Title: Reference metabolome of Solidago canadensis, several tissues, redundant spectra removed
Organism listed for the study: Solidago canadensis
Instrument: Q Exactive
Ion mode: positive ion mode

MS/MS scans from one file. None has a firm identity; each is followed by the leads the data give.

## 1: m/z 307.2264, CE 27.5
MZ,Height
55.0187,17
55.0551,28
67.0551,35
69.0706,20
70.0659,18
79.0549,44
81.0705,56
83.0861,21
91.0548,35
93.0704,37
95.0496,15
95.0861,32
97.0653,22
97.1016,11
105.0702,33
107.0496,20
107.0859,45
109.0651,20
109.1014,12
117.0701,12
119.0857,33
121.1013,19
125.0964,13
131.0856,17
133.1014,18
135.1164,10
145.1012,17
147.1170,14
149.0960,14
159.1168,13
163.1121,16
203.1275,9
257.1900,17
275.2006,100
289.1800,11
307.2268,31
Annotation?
Mass differences fit CH4O to 275.2006. Fragments with one fitting formula: 163.1121 C11H15O+, 159.1168 C12H15+, 147.1170 C11H15+, 145.1012 C11H13+, 133.1014 C10H13+, 131.0856 C10H11+, 125.0964 C8H13O+, 121.1013 C9H13+, 119.0857 C9H11+, 117.0701 C9H9+, 109.1014 C8H13+, 109.0651 C7H9O+, 107.0859 C8H11+, 107.0496 C7H7O+, 105.0702 C8H9+, 97.1016 C7H13+, 97.0653 C6H9O+, 95.0861 C7H11+, 95.0496 C6H7O+, 93.0704 C7H9+, 91.0548 C7H7+, 83.0861 C6H11+, 81.0705 C6H9+, 79.0549 C6H7+, 69.0706 C5H9+.

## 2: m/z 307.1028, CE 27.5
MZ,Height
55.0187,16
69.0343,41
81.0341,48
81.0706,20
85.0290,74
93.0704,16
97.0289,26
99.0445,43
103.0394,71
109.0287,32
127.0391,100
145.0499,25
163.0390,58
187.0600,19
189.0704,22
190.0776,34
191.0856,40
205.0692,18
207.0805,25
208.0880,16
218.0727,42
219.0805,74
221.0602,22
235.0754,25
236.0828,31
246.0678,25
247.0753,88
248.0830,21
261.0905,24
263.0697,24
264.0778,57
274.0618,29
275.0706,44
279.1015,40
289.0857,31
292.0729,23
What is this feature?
Mass differences fit C6H10O5 to 145.0499, C6H12O6 to 127.0391. Fragments with one fitting formula: 145.0499 C6H9O4+, 127.0391 C6H7O3+, 109.0287 C6H5O2+, 103.0394 C4H7O3+, 99.0445 C5H7O2+, 97.0289 C5H5O2+, 93.0704 C7H9+, 85.0290 C4H5O2+, 81.0706 C6H9+, 81.0341 C5H5O+, 69.0343 C4H5O+.

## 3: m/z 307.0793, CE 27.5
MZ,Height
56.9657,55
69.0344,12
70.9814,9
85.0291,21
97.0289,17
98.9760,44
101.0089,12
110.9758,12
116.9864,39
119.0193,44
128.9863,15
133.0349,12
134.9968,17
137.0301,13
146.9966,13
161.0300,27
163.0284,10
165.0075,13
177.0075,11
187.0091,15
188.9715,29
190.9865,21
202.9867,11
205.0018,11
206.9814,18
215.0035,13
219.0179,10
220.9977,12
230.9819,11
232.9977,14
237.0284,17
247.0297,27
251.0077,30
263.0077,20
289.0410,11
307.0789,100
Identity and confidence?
Fragments with one fitting formula: 97.0289 C5H5O2+, 85.0291 C4H5O2+.

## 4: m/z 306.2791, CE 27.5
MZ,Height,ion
55.0189,1,C3H3O+
55.0552,6,C4H7+
57.0707,1,C4H9+
67.0551,8,C5H7+
69.0707,7,C5H9+
71.0863,1,C5H11+
79.0550,2,C6H7+
81.0706,6,C6H9+
83.0863,3,C6H11+
85.0528,2,
86.0607,1,C4H8NO+
91.0551,1,C7H7+
93.0704,2,C7H9+
95.0861,5,C7H11+
97.1016,1,C7H13+
98.0606,12,C5H8NO+
105.0708,1,C8H9+
107.0859,2,C8H11+
109.0651,1,C7H9O+
109.1016,2,C8H13+
110.0968,1,C7H12N+
112.0762,1,C6H10NO+
119.0860,1,C9H11+
121.1014,1,C9H13+
123.1168,1,C9H15+
126.0915,1,C7H12NO+
133.1016,1,C10H13+
137.0599,2,
140.1075,1,C8H14NO+
154.1226,1,C9H16NO+
196.1696,1,C12H22NO+
208.1696,1,C13H22NO+ (loss of C7H14)
222.1859,1,C14H24NO+ (loss of C6H12)
236.2014,1,C15H26NO+ (loss of C5H10)
275.2016,1,
306.2793,100,C20H36NO+ precursor
What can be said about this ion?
C20H36NO+; most likely C20H35NO as [M+H]+. No structure assigned.
Chance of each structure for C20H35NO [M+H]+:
  2-[(8Z,11Z)-heptadeca-8,11-dienyl]-4,5-dihydro-1,3-oxazole, CCCCCC=CCC=CCCCCCCCC1=NCCO1 (49%)
  not listed (51%)

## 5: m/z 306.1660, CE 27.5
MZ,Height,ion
56.9657,21,
57.0343,8,C3H5O+
60.0453,35,C2H6NO+
70.0660,10,C4H8N+
71.0500,21,C4H7O+
72.0816,15,C4H10N+
73.0292,9,C3H5O2+
74.0608,11,C3H8NO+
83.0498,7,C5H7O+
84.0815,8,C5H10N+
85.0291,25,C4H5O2+
86.0971,75,C5H12N+
87.0559,14,C3H7N2O+
97.0290,10,C5H5O2+
98.9759,13,
116.0711,9,C5H10NO2+
116.9862,11,
122.0715,12,C6H8N3+
128.1073,11,C7H14NO+
134.9965,8,
136.0620,14,
136.9315,8,
144.0480,8,
150.0778,13,
154.9416,23,
163.0390,23,C9H7O3+
164.0823,8,C8H10N3O+
172.9524,79,
173.1287,100,C8H17N2O2+
189.0076,13,
190.9630,62,
201.1235,34,C9H17N2O3+
265.0149,35,
283.0257,89,
288.1555,11,C12H22N3O5+ (loss of H2O)
301.0357,8,
Identity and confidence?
Ion formula probably C12H24N3O6+.
Chance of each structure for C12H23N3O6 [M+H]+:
  Ser-Leu-Ser, CC(C)CC(NC(=O)C(N)CO)C(=O)NC(CO)C(=O)O (10%)
  Leu-Ser-Ser, CC(C)CC(N)C(=O)NC(CO)C(=O)NC(CO)C(=O)O (9%)
  Ser-Ile-Ser, CCC(C)C(NC(=O)C(N)CO)C(=O)NC(CO)C(=O)O (9%)
  Thr-Val-Ser, CC(C)C(NC(=O)C(N)C(C)O)C(=O)NC(CO)C(=O)O (8%)
  Ile-Ser-Ser, CCC(C)C(N)C(=O)NC(CO)C(=O)NC(CO)C(=O)O (5%)
  not listed (59%)

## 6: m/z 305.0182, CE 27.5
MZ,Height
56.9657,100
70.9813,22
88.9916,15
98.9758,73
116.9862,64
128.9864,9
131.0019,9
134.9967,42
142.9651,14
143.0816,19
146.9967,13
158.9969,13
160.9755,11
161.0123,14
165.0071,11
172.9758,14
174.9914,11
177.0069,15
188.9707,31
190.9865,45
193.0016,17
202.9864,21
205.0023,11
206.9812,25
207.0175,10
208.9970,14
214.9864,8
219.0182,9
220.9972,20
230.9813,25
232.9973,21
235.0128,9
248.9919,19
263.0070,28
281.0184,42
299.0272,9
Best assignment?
Probably not a sample metabolite as such: calcium adduct ion, CaC9H13O9+.

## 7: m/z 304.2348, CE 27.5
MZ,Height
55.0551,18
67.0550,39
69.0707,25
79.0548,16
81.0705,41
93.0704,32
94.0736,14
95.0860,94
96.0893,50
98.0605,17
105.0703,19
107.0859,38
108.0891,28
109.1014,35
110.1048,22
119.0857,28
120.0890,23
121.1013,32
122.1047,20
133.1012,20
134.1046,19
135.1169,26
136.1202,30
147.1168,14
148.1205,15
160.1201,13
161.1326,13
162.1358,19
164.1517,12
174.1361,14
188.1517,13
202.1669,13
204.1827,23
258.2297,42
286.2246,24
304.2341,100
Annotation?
Mass differences fit H2O to 286.2246, CH2O2 to 258.2297. Fragments with one fitting formula: 135.1169 C10H15+, 121.1013 C9H13+, 109.1014 C8H13+, 107.0859 C8H11+, 98.0605 C5H8NO+, 95.0860 C7H11+, 93.0704 C7H9+, 81.0705 C6H9+, 79.0548 C6H7+, 69.0707 C5H9+, 67.0550 C5H7+.

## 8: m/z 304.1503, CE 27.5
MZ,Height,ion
56.0504,12,C3H6N+
58.0660,5,C3H8N+
61.0293,11,C2H5O2+
70.0660,19,C4H8N+
72.0815,6,C4H10N+
73.0291,5,C3H5O2+
74.0609,4,C3H8NO+
84.0451,6,C4H6NO+
84.0814,4,
85.0291,11,C4H5O2+
85.0768,4,C4H9N2+
86.0607,16,C4H8NO+
86.0969,10,C5H12N+
88.0400,4,
95.0864,9,C7H11+
97.0291,5,C5H5O2+
98.9760,4,
100.0401,4,
102.0555,9,C4H8NO2+
114.0553,48,C5H8NO2+ (piece *CN1CCC1C(=O)O)
119.0190,8,
124.0758,8,C7H10NO+
129.0659,4,C5H9N2O2+
141.1021,12,C7H13N2O+
142.0862,7,C7H12NO2+
157.0975,6,C7H13N2O2+
161.0297,8,
168.1136,4,C8H14N3O+
185.0298,5,
185.0922,100,C8H13N2O3+
186.0766,5,C8H12NO4+ (piece *C(CCN1CCC1C(=O)O)C(=O)O)
203.1030,4,
205.0450,5,
281.0722,7,
286.1399,67,C12H20N3O5+ (loss of H2O)
304.1500,16,C12H22N3O6+ precursor
Which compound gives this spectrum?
[M+H]+ of C12H21N3O6, probably Nicotianamine, NC(CCNC(CCN1CCC1C(=O)O)C(=O)O)C(=O)O. Class: Carboxylic acids and derivatives.
Chance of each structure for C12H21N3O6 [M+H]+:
  Nicotianamine, NC(CCNC(CCN1CCC1C(=O)O)C(=O)O)C(=O)O (72%)
  not listed (28%)

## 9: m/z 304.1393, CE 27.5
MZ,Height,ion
55.0551,3,
57.0343,4,C3H5O+
60.0453,9,C2H6NO+
61.0293,3,
69.0343,13,C4H5O+
69.0707,41,C5H9+
70.1036,5,
71.0499,3,
71.0863,18,C5H11+
72.0814,4,C4H10N+
81.0343,8,C5H5O+
84.0450,9,C4H6NO+
85.0291,59,C4H5O2+
86.0246,7,C3H4NO2+
86.0970,10,C5H12N+
95.0861,7,C7H11+
96.0893,3,
97.0289,39,C5H5O2+
97.0651,5,C6H9O+
103.0393,5,C4H7O3+
107.0859,4,C8H11+
109.0288,10,C6H5O2+
109.1014,4,
114.0552,7,C5H8NO2+
114.0917,19,C6H12NO+
127.0393,16,C6H7O3+
130.0652,6,C9H8N+
132.1023,4,
142.0500,8,C6H8NO3+
142.0864,100,C7H12NO2+
145.0496,8,C6H9O4+
184.0970,69,C9H14NO3+
203.0753,4,
208.0971,16,C11H14NO3+ (loss of C2H8O4)
250.1071,9,C13H16NO4+ (loss of 3 H2O)
304.1382,4,C13H22NO7+ precursor
Which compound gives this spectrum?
C13H22NO7+; most likely C13H21NO7 as [M+H]+. No structure assigned.

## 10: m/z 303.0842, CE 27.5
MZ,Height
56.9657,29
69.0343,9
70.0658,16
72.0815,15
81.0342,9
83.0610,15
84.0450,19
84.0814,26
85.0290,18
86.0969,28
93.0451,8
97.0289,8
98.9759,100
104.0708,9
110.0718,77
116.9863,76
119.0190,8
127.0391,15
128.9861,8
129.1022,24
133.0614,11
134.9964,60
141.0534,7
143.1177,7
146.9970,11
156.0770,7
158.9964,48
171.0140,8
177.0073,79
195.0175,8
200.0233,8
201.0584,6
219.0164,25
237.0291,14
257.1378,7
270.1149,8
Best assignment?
Fragments with one fitting formula: 156.0770 C6H10N3O2+, 129.1022 C6H13N2O+, 127.0391 C6H7O3+, 110.0718 C5H8N3+, 104.0708 C4H10NO2+, 97.0289 C5H5O2+, 93.0451 C5H5N2+, 86.0969 C5H12N+, 85.0290 C4H5O2+, 84.0814 C5H10N+, 84.0450 C4H6NO+, 83.0610 C4H7N2+, 81.0342 C5H5O+, 72.0815 C4H10N+, 70.0658 C4H8N+.

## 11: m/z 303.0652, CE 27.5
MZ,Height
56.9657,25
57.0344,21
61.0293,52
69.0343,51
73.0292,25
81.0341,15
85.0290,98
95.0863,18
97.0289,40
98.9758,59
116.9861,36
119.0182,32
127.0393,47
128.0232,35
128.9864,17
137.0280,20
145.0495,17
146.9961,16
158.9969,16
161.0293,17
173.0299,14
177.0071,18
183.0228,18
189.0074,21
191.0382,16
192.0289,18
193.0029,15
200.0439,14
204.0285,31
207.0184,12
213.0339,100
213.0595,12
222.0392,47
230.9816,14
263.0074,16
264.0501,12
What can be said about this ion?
Fragments with one fitting formula: 127.0393 C6H7O3+, 97.0289 C5H5O2+, 95.0863 C7H11+, 85.0290 C4H5O2+, 81.0341 C5H5O+, 73.0292 C3H5O2+.

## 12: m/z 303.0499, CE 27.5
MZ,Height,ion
55.0551,3,
67.0551,6,
68.9979,3,
69.0707,4,
79.0548,4,
81.0706,10,
91.0549,3,
93.0705,9,
95.0498,4,
95.0861,14,
105.0704,7,
107.0860,8,
109.1016,8,
119.0858,8,
121.0286,9,C7H5O2+
121.1015,8,
123.1171,4,
131.0851,3,
133.1013,5,
135.1167,5,
137.0599,5,
145.1012,5,
147.1170,3,
157.1009,3,
159.1171,4,
161.0598,3,
161.1327,3,
163.1123,3,
165.0185,5,C8H5O4+
199.1480,3,
229.0496,8,C13H9O4+ (loss of C2H2O3)
257.0446,100,C14H9O5+ (loss of CH2O2)
257.1285,6,
258.0486,5,
285.2215,5,
303.0507,5,C15H11O7+ precursor
Which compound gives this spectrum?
Ion formula probably C15H11O7+.

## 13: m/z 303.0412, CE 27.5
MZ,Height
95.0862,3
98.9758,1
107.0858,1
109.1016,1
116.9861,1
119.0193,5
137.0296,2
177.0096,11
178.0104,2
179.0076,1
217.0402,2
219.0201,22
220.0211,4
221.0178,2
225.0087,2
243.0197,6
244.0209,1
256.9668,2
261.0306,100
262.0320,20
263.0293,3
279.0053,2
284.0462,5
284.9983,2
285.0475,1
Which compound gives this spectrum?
Tentative formulas, best first: C11H13Cl2N4O2+ (49% of fragment height); C12H12N2NaO4S+ (58% of fragment height). Mass differences fit C2H2O to 261.0306.

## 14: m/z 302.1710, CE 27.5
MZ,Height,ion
55.0551,2,
67.0550,2,
69.0706,2,
70.0659,3,
72.0815,2,
79.0549,1,
81.0705,2,
84.0815,2,
86.0607,30,C4H8NO+
86.0970,100,C5H12N+
91.0549,7,C7H7+
93.0705,2,
95.0861,8,C7H11+
96.0893,4,
105.0703,2,
107.0861,3,
108.0890,1,
109.1016,2,
114.0553,34,C5H8NO2+
119.0856,2,
120.0892,1,
121.1014,2,
132.1020,54,C6H14NO2+
133.1016,2,
134.1045,2,
135.1168,2,
137.0600,2,
143.1179,42,C7H15N2O+
159.0914,3,
160.1206,1,
171.0762,7,C7H11N2O3+
171.1128,6,C8H15N2O2+
189.1234,71,C8H17N2O3+
256.1656,2,
284.1615,7,C13H22N3O4+ (loss of H2O)
285.1238,3,
Annotation?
Ion formula probably C13H24N3O5+. This spectrum alone may not be enough to confirm it.
Chance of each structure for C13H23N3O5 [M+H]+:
  Pro-Val-Ser, CC(C)C(NC(=O)C1CCCN1)C(=O)NC(CO)C(=O)O (24%)
  not listed (76%)

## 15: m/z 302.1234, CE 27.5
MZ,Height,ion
56.9656,5,
57.0343,3,
61.0291,4,
67.0550,34,C5H7+
69.0342,17,C4H5O+
69.0707,18,C5H9+
70.0658,5,C4H8N+
72.0815,10,C4H10N+
81.0342,8,C5H5O+
81.0705,4,
84.0816,5,C5H10N+
85.0290,38,C4H5O2+
86.0971,33,C5H12N+
93.0704,5,C7H9+
95.0496,48,C6H7O+
95.0860,12,C7H11+
96.0894,5,
97.0288,33,C5H5O2+
98.9759,4,
99.0445,4,
103.0395,5,C4H7O3+
107.0860,5,C8H11+
109.0288,9,C6H5O2+
112.0760,37,C6H10NO+
113.0600,4,C6H9O2+
119.0857,3,
127.0392,10,C6H7O3+
136.0759,4,
140.0706,100,C7H10NO2+
154.0863,6,C8H12NO2+
182.0812,62,C9H12NO3+
199.1803,7,
206.0812,14,C11H12NO3+ (loss of C2H8O4)
243.0897,4,
248.0920,10,C13H14NO4+ (loss of 3 H2O)
302.1224,4,C13H20NO7+ precursor
What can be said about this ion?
C13H20NO7+; most likely C13H19NO7 as [M+H]+. No structure assigned.
Chance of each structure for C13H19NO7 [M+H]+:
  CCC1=C(C)C(=O)N(C2OC(CO)C(O)C(O)C2O)C1=O (39%)
  not listed (61%)

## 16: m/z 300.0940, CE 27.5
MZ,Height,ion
56.9656,6,
57.0343,3,
61.0293,3,
69.0343,8,C4H5O+
70.0660,4,
71.0501,3,
73.0293,3,
84.0814,4,
85.0291,14,C4H5O2+
97.0289,7,C5H5O2+
98.9756,4,
112.0620,5,
116.9863,4,
119.0193,8,
120.0810,4,
123.0301,2,
127.0392,3,
133.0349,5,
134.9967,3,
136.0616,3,
137.0296,3,
137.0596,4,
138.0914,28,C8H12NO+
140.0567,19,
147.0440,6,
149.0052,4,
151.0467,3,
168.0518,100,C5H6N5O2+
175.0091,5,
177.0784,2,
178.0083,6,
189.0240,5,
193.0322,43,
217.0194,9,
235.0302,7,
282.0776,3,
Best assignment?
Tentatively 8-hydroxyguanosine, Nc1nc2c([nH]c(=O)n2C2OC(CO)C(O)C2O)c(=O)[nH]1 (C10H13N5O6, [M+H]+). Class: Purine nucleosides.
Chance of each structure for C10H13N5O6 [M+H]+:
  8-hydroxyguanosine, Nc1nc2c([nH]c(=O)n2C2OC(CO)C(O)C2O)c(=O)[nH]1 (58%)
  Nc1nc2c(c(=O)[nH]1)c(=O)[nH]n2C1OC(CO)C(O)C1O (10%)
  O=c1[nH]cnc2c1nc(NO)n2C1OC(CO)C(O)C1O (3%)
  not listed (29%)
